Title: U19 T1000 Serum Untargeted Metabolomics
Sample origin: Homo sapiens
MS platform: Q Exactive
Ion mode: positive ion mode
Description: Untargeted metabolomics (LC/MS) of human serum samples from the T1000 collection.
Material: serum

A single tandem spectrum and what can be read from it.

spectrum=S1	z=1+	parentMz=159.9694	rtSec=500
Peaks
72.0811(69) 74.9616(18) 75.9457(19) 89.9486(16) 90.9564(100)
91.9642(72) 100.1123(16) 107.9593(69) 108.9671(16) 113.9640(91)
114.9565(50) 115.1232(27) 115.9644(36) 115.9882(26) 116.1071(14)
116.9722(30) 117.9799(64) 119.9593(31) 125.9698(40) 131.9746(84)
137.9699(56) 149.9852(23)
Reads as inorganic or metal-containing ion. (p = 0.80)
